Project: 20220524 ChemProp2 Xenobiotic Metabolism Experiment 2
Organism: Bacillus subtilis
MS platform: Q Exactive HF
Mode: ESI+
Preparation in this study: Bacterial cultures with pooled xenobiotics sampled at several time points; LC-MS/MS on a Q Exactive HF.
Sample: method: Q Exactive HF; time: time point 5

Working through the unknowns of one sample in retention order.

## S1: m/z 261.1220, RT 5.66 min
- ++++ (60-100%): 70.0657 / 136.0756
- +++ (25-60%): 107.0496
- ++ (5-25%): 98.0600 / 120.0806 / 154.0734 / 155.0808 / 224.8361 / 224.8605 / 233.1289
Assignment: Fragments with one fitting formula: 136.0756 C8H10NO+, 120.0806 C8H10N+, 107.0496 C7H7O+, 98.0600 C5H8NO+.

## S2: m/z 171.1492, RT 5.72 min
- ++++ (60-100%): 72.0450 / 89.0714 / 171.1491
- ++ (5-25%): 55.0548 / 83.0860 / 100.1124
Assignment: Likely formula C9H18N2O ([M+H]+, ion C9H19N2O+). Confidence 0.90.
Peaks:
  55.0548 = C4H7+
  72.0450 = C3H6NO+ loss of C6H13N
  83.0860 = C6H11+ loss of C3H8N2O
  89.0714 = C3H9N2O+ loss of C6H10
  100.1124 = C6H14N+ loss of C3H5NO
  171.1491 = C9H19N2O+ precursor
Chance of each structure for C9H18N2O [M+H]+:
  0.28 3-Cyclohexyl-1,1-dimethylurea, CN(C)C(=O)NC1CCCCC1
  0.72 not listed

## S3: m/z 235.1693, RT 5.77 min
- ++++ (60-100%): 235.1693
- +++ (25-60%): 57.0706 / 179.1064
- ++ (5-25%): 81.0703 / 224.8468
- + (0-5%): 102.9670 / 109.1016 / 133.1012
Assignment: [M+H]+ of C15H22O2, probably 3,5-Ditert-butyl-4-hydroxybenzaldehyde, CC(C)(C)c1cc(C=O)cc(C(C)(C)C)c1O. Confidence 0.85.
Peaks:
  57.0706 = C4H9+ (piece *C(C)(C)C)
  81.0703 = C6H9+
  109.1016 = C8H13+
  133.1012 = C10H13+
  179.1064 = C11H15O2+ (piece *c1cc(C=O)cc(C(C)(C)C)c1O)
  235.1693 = C15H23O2+ precursor
Chance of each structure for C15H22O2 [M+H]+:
  0.85 3,5-Ditert-butyl-4-hydroxybenzaldehyde, CC(C)(C)c1cc(C=O)cc(C(C)(C)C)c1O
  0.06 3,5-Di-tert-butylsalicylaldehyde, CC(C)(C)c1cc(C=O)c(O)c(C(C)(C)C)c1
  0.09 not listed

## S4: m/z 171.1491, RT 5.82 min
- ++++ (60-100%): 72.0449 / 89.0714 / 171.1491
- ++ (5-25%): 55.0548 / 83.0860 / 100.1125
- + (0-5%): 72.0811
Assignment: Likely formula C9H18N2O ([M+H]+, ion C9H19N2O+). Confidence 0.89.
Peaks:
  55.0548 = C4H7+
  72.0449 = C3H6NO+ loss of C6H13N
  72.0811 = C4H10N+ loss of C5H9NO
  83.0860 = C6H11+ loss of C3H8N2O
  89.0714 = C3H9N2O+ loss of C6H10
  100.1125 = C6H14N+ loss of C3H5NO
  171.1491 = C9H19N2O+ precursor
Chance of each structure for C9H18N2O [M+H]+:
  0.28 3-Cyclohexyl-1,1-dimethylurea, CN(C)C(=O)NC1CCCCC1
  0.72 not listed

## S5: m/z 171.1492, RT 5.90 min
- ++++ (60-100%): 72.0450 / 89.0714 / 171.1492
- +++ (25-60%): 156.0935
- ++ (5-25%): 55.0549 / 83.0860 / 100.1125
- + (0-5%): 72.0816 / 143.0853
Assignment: Likely formula C9H18N2O ([M+H]+, ion C9H19N2O+). Confidence 0.88.
Peaks:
  55.0549 = C4H7+
  72.0450 = C3H6NO+ loss of C6H13N
  72.0816 = C4H10N+ loss of C5H9NO
  83.0860 = C6H11+ loss of C3H8N2O
  89.0714 = C3H9N2O+ loss of C6H10
  100.1125 = C6H14N+ loss of C3H5NO
  171.1492 = C9H19N2O+ precursor
Chance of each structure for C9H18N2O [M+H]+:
  0.27 3-Cyclohexyl-1,1-dimethylurea, CN(C)C(=O)NC1CCCCC1
  0.73 not listed

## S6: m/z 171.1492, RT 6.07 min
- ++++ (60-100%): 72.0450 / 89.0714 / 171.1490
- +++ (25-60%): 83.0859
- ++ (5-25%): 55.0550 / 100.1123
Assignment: Likely formula C9H18N2O ([M+H]+, ion C9H19N2O+). Confidence 0.89.
Peaks:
  55.0550 = C4H7+
  72.0450 = C3H6NO+ loss of C6H13N
  83.0859 = C6H11+ loss of C3H8N2O
  89.0714 = C3H9N2O+ loss of C6H10
  100.1123 = C6H14N+ loss of C3H5NO
  171.1490 = C9H19N2O+ precursor
Chance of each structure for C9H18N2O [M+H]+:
  0.28 3-Cyclohexyl-1,1-dimethylurea, CN(C)C(=O)NC1CCCCC1
  0.72 not listed

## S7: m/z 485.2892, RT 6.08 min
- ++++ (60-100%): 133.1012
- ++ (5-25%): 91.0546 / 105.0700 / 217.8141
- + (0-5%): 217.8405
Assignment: [M+H]+ of C29H40O6, probably CCCc1ccc(C2OC(C(O)CO)C3OC(c4ccc(CCC)cc4)OC(CCC)C3O2)cc1. Confidence 0.86.
Peaks:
  91.0546 = C7H7+ benzyl/tropylium
  105.0700 = C8H9+
  133.1012 = C10H13+
Chance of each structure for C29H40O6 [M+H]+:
  0.86 CCCc1ccc(C2OC(C(O)CO)C3OC(c4ccc(CCC)cc4)OC(CCC)C3O2)cc1
  0.14 not listed

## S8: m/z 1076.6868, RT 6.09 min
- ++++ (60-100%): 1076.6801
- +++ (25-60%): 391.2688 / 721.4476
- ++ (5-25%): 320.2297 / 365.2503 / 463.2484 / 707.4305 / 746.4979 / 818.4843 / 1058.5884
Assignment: Tentative composition C53H95N7NaO14+. This ion alone may not settle the call. Confidence 0.57.
Peaks:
  320.2297 = C13H30N5O4+
  365.2503 = C14H33N6O5+
  818.4843 = C35H69N7NaO13+
  1076.6801 = C53H95N7NaO14+ precursor

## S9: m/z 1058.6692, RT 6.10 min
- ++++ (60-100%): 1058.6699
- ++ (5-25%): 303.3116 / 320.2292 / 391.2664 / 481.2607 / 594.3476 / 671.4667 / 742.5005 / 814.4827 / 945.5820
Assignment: Likely formula C53H93N7O13 ([M+Na]+, ion C53H93N7NaO13+). Class: Peptidomimetics. Confidence 0.96.
Peaks:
  303.3116 = C16H39N4O+
  320.2292 = C13H30N5O4+
  391.2664 = C16H35N6O5+
  945.5820 = C50H81N4O13+
  1058.6699 = C53H93N7NaO13+ precursor
Chance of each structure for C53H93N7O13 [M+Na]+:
  0.18 Surfactin C, CC(C)CCCCCCCCCC1CC(O)=NC(CCC(=O)O)C(O)=NC(CC(C)C)C(O)=NC(CC(C)C)C(O)=NC(C(C)C)C(O)=NC(CC(=O)O)C(O)=NC(CC(C)C)C(O)=NC(CC(C)C)C(=O)O1
  0.10 CC(C)CCCCCCCCCCC1OC(=O)C(CC(C)C)NC(=O)C(CC(C)C)NC(=O)C(CC(=O)O)NC(=O)C(C(C)C)NC(=O)C(CC(C)C)NC(=O)C(CC(C)C)NC(=O)C(CCC(=O)O)NC1=O
  0.07 CCCCCCCCCCCCC1CC(=O)NC(CCC(=O)O)C(=O)NC(CC(C)C)C(=O)NC(CC(C)C)C(=O)NC(C(C)C)C(=O)NC(CC(=O)O)C(=O)NC(CC(C)C)C(=O)NC(CC(C)C)C(=O)O1
  0.06 CCC(C)CCCCCCCCC1CC(O)=NC(CCC(=O)O)C(O)=NC(CC(C)C)C(O)=NC(CC(C)C)C(O)=NC(C(C)C)C(O)=NC(CC(=O)O)C(O)=NC(CC(C)C)C(O)=NC(CC(C)C)C(=O)O1
  0.05 CCC(C)CCCCCCCCC1CC(=O)NC(CCC(=O)O)C(=O)NC(CC(C)C)C(=O)NC(CC(C)C)C(=O)NC(C(C)C)C(=O)NC(CC(=O)O)C(=O)NC(CC(C)C)C(=O)NC(C(C)CC)C(=O)O1
  0.54 not listed

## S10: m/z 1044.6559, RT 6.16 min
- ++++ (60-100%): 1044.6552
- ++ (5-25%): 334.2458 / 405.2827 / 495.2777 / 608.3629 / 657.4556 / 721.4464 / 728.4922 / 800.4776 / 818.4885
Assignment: Tentatively [Ile4]Surfactin, CCC(C)C1NC(=O)C(CC(C)C)NC(=O)C(CC(C)C)NC(=O)C(CCC(=O)O)NC(=O)CC(CCCCCCCC(C)C)OC(=O)C(CC(C)C)NC(=O)C(CC(C)C)NC(=O)C(CC(=O)O)NC1=O or a related isomer (C52H91N7O13, [M+Na]+). Class: Peptidomimetics. Confidence 0.52.

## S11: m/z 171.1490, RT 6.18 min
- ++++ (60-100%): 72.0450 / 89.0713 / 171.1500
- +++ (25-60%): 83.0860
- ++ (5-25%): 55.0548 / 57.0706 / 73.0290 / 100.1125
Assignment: Likely formula C9H18N2O ([M+H]+, ion C9H19N2O+). Confidence 0.89.
Peaks:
  55.0548 = C4H7+
  57.0706 = C4H9+
  72.0450 = C3H6NO+ loss of C6H13N
  83.0860 = C6H11+ loss of C3H8N2O
  89.0713 = C3H9N2O+ loss of C6H10
  100.1125 = C6H14N+ loss of C3H5NO
  171.1500 = C9H19N2O+ precursor
Chance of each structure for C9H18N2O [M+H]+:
  0.28 3-Cyclohexyl-1,1-dimethylurea, CN(C)C(=O)NC1CCCCC1
  0.72 not listed

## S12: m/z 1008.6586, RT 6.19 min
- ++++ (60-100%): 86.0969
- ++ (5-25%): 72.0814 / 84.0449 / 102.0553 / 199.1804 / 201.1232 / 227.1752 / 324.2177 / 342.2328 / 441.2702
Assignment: Likely formula C51H89N7O13 ([M+H]+, ion C51H90N7O13+). Class: Peptidomimetics. Confidence 0.99.
Peaks:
  72.0814 = C4H10N+
  84.0449 = C4H6NO+
  86.0969 = C5H12N+
  102.0553 = C4H8NO2+
  199.1804 = C11H23N2O+
  201.1232 = C9H17N2O3+
  227.1752 = C12H23N2O2+
Chance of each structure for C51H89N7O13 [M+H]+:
  0.30 Surfactin A, CC(C)CCCCCCCC1CC(=O)NC(CCC(=O)O)C(=O)NC(CC(C)C)C(=O)NC(CC(C)C)C(=O)NC(C(C)C)C(=O)NC(CC(=O)O)C(=O)NC(CC(C)C)C(=O)NC(CC(C)C)C(=O)O1
  0.16 CCC(C)CCCCCCC1CC(=O)NC(CCC(=O)O)C(=O)NC(CC(C)C)C(=O)NC(CC(C)C)C(=O)NC(C(C)C)C(=O)NC(CC(=O)O)C(=O)NC(CC(C)C)C(=O)NC(C(C)CC)C(=O)O1
  0.16 CCC(C)CCCCCCC1CC(=O)NC(CCC(=O)O)C(=O)NC(CC(C)C)C(=O)NC(CC(C)C)C(=O)NC(C(C)C)C(=O)NC(CC(=O)O)C(=O)NC(CC(C)C)C(=O)NC(CC(C)C)C(=O)O1
  0.13 CCC(C)C1NC(=O)C(CC(C)C)NC(=O)C(CC(=O)O)NC(=O)C(C(C)C)NC(=O)C(CC(C)C)NC(=O)C(CC(C)C)NC(=O)C(CCC(=O)O)NC(=O)CC(CCCCCCCC(C)C)OC1=O
  0.25 not listed

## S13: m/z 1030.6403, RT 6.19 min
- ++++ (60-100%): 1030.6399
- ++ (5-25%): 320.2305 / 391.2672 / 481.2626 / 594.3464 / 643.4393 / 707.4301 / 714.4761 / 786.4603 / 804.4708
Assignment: Likely formula C51H89N7O13 ([M+Na]+, ion C51H89N7NaO13+). Confidence 0.99.
Peaks:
  320.2305 = C16H31N3NaO2+
  1030.6399 = C51H89N7NaO13+ precursor
Chance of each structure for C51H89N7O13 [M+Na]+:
  0.17 Surfactin A, CC(C)CCCCCCCC1CC(=O)NC(CCC(=O)O)C(=O)NC(CC(C)C)C(=O)NC(CC(C)C)C(=O)NC(C(C)C)C(=O)NC(CC(=O)O)C(=O)NC(CC(C)C)C(=O)NC(CC(C)C)C(=O)O1
  0.08 CCC(C)C1NC(=O)C(CC(C)C)NC(=O)C(CC(=O)O)NC(=O)C(C(C)C)NC(=O)C(CC(C)C)NC(=O)C(CC(C)C)NC(=O)C(CCC(=O)O)NC(=O)CC(CCCCCCCC(C)C)OC1=O
  0.08 CCC(C)CCCCCCC1CC(=O)NC(CCC(=O)O)C(=O)NC(CC(C)C)C(=O)NC(CC(C)C)C(=O)NC(C(C)C)C(=O)NC(CC(=O)O)C(=O)NC(CC(C)C)C(=O)NC(CC(C)C)C(=O)O1
  0.06 CCC(C)CCCCCCC1CC(=O)NC(CCC(=O)O)C(=O)NC(CC(C)C)C(=O)NC(CC(C)C)C(=O)NC(C(C)C)C(=O)NC(CC(=O)O)C(=O)NC(CC(C)C)C(=O)NC(C(C)CC)C(=O)O1
  0.03 Gageostatin C, CCC(C)CC(C)CCCC=CC(=O)NC(CCC(=O)O)C(=O)NC(CC(C)C)C(=O)NC(CC(C)C)C(=O)NC(C(=O)NC(CC(=O)O)C(=O)NC(CC(C)C)C(=O)NC(CC(C)C)C(=O)O)C(C)C
  0.58 not listed

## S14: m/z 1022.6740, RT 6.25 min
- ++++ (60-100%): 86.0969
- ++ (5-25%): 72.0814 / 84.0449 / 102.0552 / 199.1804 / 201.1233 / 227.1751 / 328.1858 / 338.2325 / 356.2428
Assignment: Likely formula C52H91N7O13 ([M+H]+, ion C52H92N7O13+). Class: Peptidomimetics. Confidence 1.00.
Peaks:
  72.0814 = C4H10N+
  84.0449 = C4H6NO+
  86.0969 = C5H12N+
  102.0552 = C4H8NO2+
  199.1804 = C11H23N2O+
  201.1233 = C9H17N2O3+
  227.1751 = C12H23N2O2+
  328.1858 = C13H24N6O4+•
  338.2325 = C19H32NO4+
  356.2428 = C19H34NO5+
Chance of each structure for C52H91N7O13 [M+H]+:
  0.30 Surfactin B, CC(C)CCCCCCCCC1CC(=O)NC(CCC(=O)O)C(=O)NC(CC(C)C)C(=O)NC(CC(C)C)C(=O)NC(C(C)C)C(=O)NC(CC(=O)O)C(=O)NC(CC(C)C)C(=O)NC(CC(C)C)C(=O)O1
  0.17 CCC(C)CCCCCCCC1CC(=O)NC(CCC(=O)O)C(=O)NC(CC(C)C)C(=O)NC(CC(C)C)C(=O)NC(C(C)C)C(=O)NC(CC(=O)O)C(=O)NC(CC(C)C)C(=O)NC(CC(C)C)C(=O)O1
  0.16 CCC(C)C1NC(=O)C(CC(C)C)NC(=O)C(CC(=O)O)NC(=O)C(C(C)C)NC(=O)C(CC(C)C)NC(=O)C(CC(C)C)NC(=O)C(CCC(=O)O)NC(=O)CC(CCCCCCCCC(C)C)OC1=O
  0.09 Surfactin, CCCCCCCCCCCC1CC(=O)NC(CCC(=O)O)C(=O)NC(CC(C)C)C(=O)NC(CC(C)C)C(=O)NC(C(C)C)C(=O)NC(CC(=O)O)C(=O)NC(CC(C)C)C(=O)NC(CC(C)C)C(=O)O1
  0.28 not listed

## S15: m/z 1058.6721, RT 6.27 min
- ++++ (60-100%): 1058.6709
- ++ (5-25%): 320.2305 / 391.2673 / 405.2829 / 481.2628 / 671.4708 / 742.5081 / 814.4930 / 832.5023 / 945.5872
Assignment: Likely formula C53H93N7O13 ([M+Na]+, ion C53H93N7NaO13+). Class: Peptidomimetics. Confidence 0.96.
Peaks:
  945.5872 = C47H82N6NaO12+
  1058.6709 = C53H93N7NaO13+ precursor
Chance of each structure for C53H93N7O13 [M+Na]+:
  0.30 Surfactin C, CC(C)CCCCCCCCCC1CC(O)=NC(CCC(=O)O)C(O)=NC(CC(C)C)C(O)=NC(CC(C)C)C(O)=NC(C(C)C)C(O)=NC(CC(=O)O)C(O)=NC(CC(C)C)C(O)=NC(CC(C)C)C(=O)O1
  0.10 CC(C)CCCCCCCCCCC1OC(=O)C(CC(C)C)NC(=O)C(CC(C)C)NC(=O)C(CC(=O)O)NC(=O)C(C(C)C)NC(=O)C(CC(C)C)NC(=O)C(CC(C)C)NC(=O)C(CCC(=O)O)NC1=O
  0.10 CCCCCCCCCCCCC1CC(=O)NC(CCC(=O)O)C(=O)NC(CC(C)C)C(=O)NC(CC(C)C)C(=O)NC(C(C)C)C(=O)NC(CC(=O)O)C(=O)NC(CC(C)C)C(=O)NC(CC(C)C)C(=O)O1
  0.06 CCC(C)CCCCCCCCC1CC(O)=NC(CCC(=O)O)C(O)=NC(CC(C)C)C(O)=NC(CC(C)C)C(O)=NC(C(C)C)C(O)=NC(CC(=O)O)C(O)=NC(CC(C)C)C(O)=NC(CC(C)C)C(=O)O1
  0.06 CCC(C)CCCCCCCCC1CC(=O)NC(CCC(=O)O)C(=O)NC(CC(C)C)C(=O)NC(CC(C)C)C(=O)NC(C(C)C)C(=O)NC(CC(=O)O)C(=O)NC(CC(C)C)C(=O)NC(C(C)CC)C(=O)O1
  0.38 not listed
